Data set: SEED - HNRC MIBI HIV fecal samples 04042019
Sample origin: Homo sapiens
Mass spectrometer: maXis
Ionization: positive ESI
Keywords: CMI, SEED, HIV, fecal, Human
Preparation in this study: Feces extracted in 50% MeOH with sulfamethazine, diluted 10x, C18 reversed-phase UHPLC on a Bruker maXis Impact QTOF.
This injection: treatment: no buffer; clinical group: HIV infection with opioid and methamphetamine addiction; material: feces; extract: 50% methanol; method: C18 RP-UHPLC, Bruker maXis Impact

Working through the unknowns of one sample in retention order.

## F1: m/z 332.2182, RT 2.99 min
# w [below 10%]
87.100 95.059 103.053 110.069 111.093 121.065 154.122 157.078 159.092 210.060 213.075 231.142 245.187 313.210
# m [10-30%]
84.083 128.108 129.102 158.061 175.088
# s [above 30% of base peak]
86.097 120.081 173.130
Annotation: Likely formula C15H29N3O5 ([M+H]+, ion C15H30N3O5+).
Ranked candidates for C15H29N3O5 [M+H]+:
8% Ser-Leu-Leu, CC(C)CC(NC(=O)C(CC(C)C)NC(=O)C(N)CO)C(=O)O
5% Ser-Leu-Ile, CCC(C)C(NC(=O)C(CC(C)C)NC(=O)C(N)CO)C(=O)O
5% Ser-Ile-Ile, CCC(C)C(NC(=O)C(NC(=O)C(N)CO)C(C)CC)C(=O)O
4% Ser-Ile-Leu, CCC(C)C(NC(=O)C(N)CO)C(=O)NC(CC(C)C)C(=O)O
78% not listed
Peak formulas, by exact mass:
m/z 245.187 C12H25N2O3+
m/z 175.088 C10H11N2O+
m/z 173.130 C8H17N2O2+
m/z 159.092 C10H11N2+
m/z 158.061 C10H8NO+
m/z 129.102 C6H13N2O+
m/z 128.108 C7H14NO+
m/z 121.065 C8H9O+
m/z 120.081 C8H10N+
m/z 111.093 C6H11N2+
m/z 86.097 C5H12N+

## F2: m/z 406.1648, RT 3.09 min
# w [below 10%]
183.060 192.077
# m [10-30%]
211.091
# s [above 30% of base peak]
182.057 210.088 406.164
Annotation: Tentative composition C19H25ClN5O3+.
Peak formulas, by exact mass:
m/z 406.164 precursor
m/z 210.088 C9H12N3O3+
m/z 192.077 C9H10N3O2+
m/z 182.057 C7H8N3O3+

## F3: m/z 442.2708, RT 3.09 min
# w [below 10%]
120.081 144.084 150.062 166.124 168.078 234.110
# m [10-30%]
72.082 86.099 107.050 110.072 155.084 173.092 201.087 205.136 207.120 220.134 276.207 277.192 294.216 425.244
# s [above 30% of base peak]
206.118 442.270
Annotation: Likely formula C25H35N3O4 ([M+H]+, ion C25H36N3O4+). Likely class: Phenols.
Ranked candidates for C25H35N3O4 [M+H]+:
13% NCCCCN(CCCNC(=O)CCc1ccc(O)cc1)C(=O)CCc1ccc(O)cc1 (in silico)
5% O=C(CCc1ccc(O)cc1)NCCCCNCCCNC(=O)CCc1ccc(O)cc1 (in silico)
82% not listed
Peak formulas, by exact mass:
m/z 442.270 precursor
m/z 425.244 C25H33N2O4+
m/z 277.192 C16H25N2O2+
m/z 276.207 C16H26N3O+
m/z 220.134 C13H18NO2+
m/z 206.118 C12H16NO2+
m/z 201.087 C8H13N2O4+
m/z 173.092 C7H13N2O3+
m/z 168.078 C7H10N3O2+
m/z 166.124 C10H16NO+
m/z 120.081 C8H10N+
m/z 110.072 C5H8N3+
m/z 107.050 C7H7O+
m/z 72.082 C4H10N+

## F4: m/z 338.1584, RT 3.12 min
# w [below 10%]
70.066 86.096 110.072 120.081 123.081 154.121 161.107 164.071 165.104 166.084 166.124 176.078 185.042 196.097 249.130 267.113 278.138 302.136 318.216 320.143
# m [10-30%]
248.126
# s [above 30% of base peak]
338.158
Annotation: Likely formula C15H25NO6 ([M+Na]+, ion C15H25NNaO6+). A better scan would help confirm this.
Peak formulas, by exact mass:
m/z 338.158 precursor
m/z 278.138 C13H21NNaO4+
m/z 248.126 C12H19NNaO3+
m/z 196.097 C10H14NO3+
m/z 185.042 C6H10NaO5+
m/z 166.124 C10H16NO+
m/z 166.084 C7H13NNaO2+
m/z 164.071 C9H10NO2+
m/z 154.121 C7H17NNaO+
m/z 123.081 C8H11O+
m/z 120.081 C8H10N+
m/z 86.096 C5H12N+

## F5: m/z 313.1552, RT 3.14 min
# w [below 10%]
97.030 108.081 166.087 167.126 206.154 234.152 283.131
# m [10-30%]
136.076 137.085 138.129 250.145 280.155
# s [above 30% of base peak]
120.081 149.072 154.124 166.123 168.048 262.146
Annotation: [M+H]+ of C18H20N2O3; a weak lead is Phe-Phe, NC(Cc1ccccc1)C(=O)NC(Cc1ccccc1)C(=O)O or something close to it. Likely class: Carboxylic acids and derivatives.
Ranked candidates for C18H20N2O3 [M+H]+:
66% Phe-Phe, NC(Cc1ccccc1)C(=O)NC(Cc1ccccc1)C(=O)O
34% not listed
Peak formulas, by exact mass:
m/z 166.123 C10H16NO+
m/z 166.087 C9H12NO2+
m/z 154.124 C9H16NO+
m/z 149.072 C8H9N2O+
m/z 138.129 C9H16N+
m/z 137.085 C8H11NO+•
m/z 136.076 C8H10NO+
m/z 120.081 C8H10N+
m/z 108.081 C7H10N+
m/z 97.030 C5H5O2+

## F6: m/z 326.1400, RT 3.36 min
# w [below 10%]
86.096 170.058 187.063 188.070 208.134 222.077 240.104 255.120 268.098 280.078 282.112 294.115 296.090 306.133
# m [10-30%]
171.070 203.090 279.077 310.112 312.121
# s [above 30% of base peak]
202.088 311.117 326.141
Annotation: Likely formula C19H19NO4 ([M+H]+, ion C19H20NO4+).
Ranked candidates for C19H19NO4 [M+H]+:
34% 3'-Hydroxypapaverine, COc1ccc(Cc2nccc3cc(OC)c(OC)cc23)cc1O
19% 4'-Hydroxypapaverine, COc1cc(Cc2nccc3cc(OC)c(OC)cc23)ccc1O
8% 5-[(6,7-dimethoxyisoquinolin-4-yl)methyl]-2-methoxyphenol, COc1ccc(Cc2cncc3cc(OC)c(OC)cc23)cc1O
6% 4-[(6,7-dimethoxyisoquinolin-4-yl)methyl]-2-methoxyphenol, COc1cc(Cc2cncc3cc(OC)c(OC)cc23)ccc1O
33% not listed
Peak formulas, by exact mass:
m/z 326.141 precursor
m/z 311.117 C18H17NO4+•
m/z 294.115 C18H16NO3+
m/z 282.112 C17H16NO3+
m/z 268.098 C16H14NO3+
m/z 240.104 C15H14NO2+
m/z 222.077 C11H12NO4+
m/z 202.088 C12H12NO2+
m/z 188.070 C11H10NO2+
m/z 86.096 C5H12N+

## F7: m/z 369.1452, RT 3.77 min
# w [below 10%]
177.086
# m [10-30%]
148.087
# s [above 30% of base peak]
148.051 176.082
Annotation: Composition C20H21N2O5+; not identified further. A better scan would help confirm this.

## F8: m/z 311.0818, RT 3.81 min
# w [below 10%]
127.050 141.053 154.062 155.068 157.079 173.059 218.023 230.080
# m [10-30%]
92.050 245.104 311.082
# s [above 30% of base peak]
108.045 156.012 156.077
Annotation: [M+H]+ of C12H14N4O4S, probably Sulfadimethoxine, COc1cc(NS(=O)(=O)c2ccc(N)cc2)nc(OC)n1.
Ranked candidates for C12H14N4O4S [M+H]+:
78% Sulfadimethoxine, COc1cc(NS(=O)(=O)c2ccc(N)cc2)nc(OC)n1
9% sulphamoprine, COc1cc(OC)nc(NS(=O)(=O)c2ccc(N)cc2)n1
5% Sulfadoxine, COc1ncnc(NS(=O)(=O)c2ccc(N)cc2)c1OC
8% not listed
Peak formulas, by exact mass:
m/z 311.082 precursor
m/z 245.104 C12H13N4O2+
m/z 218.023 C6H8N3O4S+ (*S(=O)(=O)Nc1cc(OC)nc(OC)n1)
m/z 156.077 C6H10N3O2+ (*Nc1cc(OC)nc(OC)n1)
m/z 156.012 C6H6NO2S+ (*S(=O)(=O)c1ccc(N)cc1)
m/z 154.062 C6H8N3O2+ (*Nc1cc(OC)nc(OC)n1)
m/z 127.050 C5H7N2O2+
m/z 108.045 C6H6NO+
m/z 92.050 C6H6N+ (*c1ccc(N)cc1)
